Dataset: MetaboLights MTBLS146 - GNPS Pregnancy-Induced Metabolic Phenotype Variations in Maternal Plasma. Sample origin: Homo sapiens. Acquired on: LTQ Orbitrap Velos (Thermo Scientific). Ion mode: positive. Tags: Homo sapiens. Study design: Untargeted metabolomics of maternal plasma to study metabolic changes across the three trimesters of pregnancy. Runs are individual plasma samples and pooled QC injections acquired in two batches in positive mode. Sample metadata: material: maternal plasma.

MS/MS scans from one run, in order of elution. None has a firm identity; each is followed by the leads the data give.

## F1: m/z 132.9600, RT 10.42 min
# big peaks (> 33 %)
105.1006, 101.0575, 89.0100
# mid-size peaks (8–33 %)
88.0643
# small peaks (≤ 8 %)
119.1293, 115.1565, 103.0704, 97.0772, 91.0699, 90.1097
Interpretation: Reads as inorganic or metal-containing ion. A better scan would help confirm this. (p = 0.78)

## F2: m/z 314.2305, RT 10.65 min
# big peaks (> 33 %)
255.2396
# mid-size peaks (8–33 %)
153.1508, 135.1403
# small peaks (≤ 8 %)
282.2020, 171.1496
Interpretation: Tentative composition C17H32NO4+. A better scan would help confirm this. Some main peaks are unassigned, so the spectrum may be mixed.

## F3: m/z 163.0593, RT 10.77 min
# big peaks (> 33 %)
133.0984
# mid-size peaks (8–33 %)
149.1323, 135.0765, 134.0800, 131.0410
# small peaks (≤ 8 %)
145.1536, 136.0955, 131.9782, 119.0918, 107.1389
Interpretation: Tentative composition C6H11O5+. A better scan would help confirm this. Some main peaks are unassigned, so the spectrum may be mixed.

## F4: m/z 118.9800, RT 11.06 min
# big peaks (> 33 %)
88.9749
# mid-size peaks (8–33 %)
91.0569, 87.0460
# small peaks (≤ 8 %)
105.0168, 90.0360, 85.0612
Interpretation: Reads as inorganic or metal-containing ion. A better scan would help confirm this. (p = 0.78)

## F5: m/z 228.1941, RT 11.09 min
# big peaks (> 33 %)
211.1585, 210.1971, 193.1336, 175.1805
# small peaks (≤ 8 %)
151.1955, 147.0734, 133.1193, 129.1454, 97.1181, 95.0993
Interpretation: Tentative composition C13H26NO2+. A better scan would help confirm this. Some main peaks are unassigned, so the spectrum may be mixed.

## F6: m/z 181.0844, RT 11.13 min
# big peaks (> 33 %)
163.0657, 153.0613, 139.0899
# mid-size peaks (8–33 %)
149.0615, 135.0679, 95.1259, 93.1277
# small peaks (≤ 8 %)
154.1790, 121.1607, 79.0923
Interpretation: Tentative composition C10H13O3+. A better scan would help confirm this. Some main peaks are unassigned, so the spectrum may be mixed.

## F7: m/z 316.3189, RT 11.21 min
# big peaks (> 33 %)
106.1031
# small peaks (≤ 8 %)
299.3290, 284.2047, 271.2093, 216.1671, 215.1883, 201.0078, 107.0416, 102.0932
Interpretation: Tentative composition C19H42NO2+. A better scan would help confirm this. Some main peaks are unassigned, so the spectrum may be mixed.

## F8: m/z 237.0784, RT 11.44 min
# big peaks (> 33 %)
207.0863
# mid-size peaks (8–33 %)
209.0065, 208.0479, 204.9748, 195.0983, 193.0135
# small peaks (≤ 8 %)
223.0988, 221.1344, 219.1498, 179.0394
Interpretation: Reads as siloxane background ion. A better scan would help confirm this. (p = 0.93)

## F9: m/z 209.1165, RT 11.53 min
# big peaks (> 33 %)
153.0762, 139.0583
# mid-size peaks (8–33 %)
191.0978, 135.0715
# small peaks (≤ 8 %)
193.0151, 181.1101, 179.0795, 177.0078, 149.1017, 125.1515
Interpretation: Composition C12H17O3+; not identified further. A better scan would help confirm this. Some main peaks are unassigned, so the spectrum may be mixed.

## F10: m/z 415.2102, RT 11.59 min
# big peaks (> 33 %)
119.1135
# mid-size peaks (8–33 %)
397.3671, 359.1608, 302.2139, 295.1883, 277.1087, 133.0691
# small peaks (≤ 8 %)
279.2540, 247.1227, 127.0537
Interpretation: Tentative composition C24H31O6+. A better scan would help confirm this. Some main peaks are unassigned, so the spectrum may be mixed.

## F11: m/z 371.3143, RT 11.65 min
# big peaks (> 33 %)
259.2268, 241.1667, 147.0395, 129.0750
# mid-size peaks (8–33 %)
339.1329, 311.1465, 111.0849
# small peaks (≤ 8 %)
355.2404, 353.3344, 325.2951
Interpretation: Tentative composition C22H43O4+. A better scan would help confirm this. Some main peaks are unassigned, so the spectrum may be mixed.

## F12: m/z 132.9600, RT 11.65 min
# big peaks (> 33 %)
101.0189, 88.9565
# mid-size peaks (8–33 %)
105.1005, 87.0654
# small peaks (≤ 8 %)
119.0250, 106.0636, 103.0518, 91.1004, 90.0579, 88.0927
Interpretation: Reads as inorganic or metal-containing ion. A better scan would help confirm this. (p = 0.78)

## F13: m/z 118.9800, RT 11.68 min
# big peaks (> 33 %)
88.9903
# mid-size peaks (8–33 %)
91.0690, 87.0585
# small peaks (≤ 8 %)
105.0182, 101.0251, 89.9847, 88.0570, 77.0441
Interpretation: Reads as inorganic or metal-containing ion. A better scan would help confirm this. (p = 0.78)

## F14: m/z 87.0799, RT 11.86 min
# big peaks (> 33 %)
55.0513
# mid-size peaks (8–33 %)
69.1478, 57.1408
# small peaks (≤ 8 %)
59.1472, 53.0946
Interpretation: Composition C5H11O+; not identified further. A better scan would help confirm this. Some main peaks are unassigned, so the spectrum may be mixed.

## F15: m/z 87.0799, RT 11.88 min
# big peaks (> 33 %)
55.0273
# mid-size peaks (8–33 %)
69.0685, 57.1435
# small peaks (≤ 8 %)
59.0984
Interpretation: Composition C5H11O+; not identified further. A better scan would help confirm this. Some main peaks are unassigned, so the spectrum may be mixed.
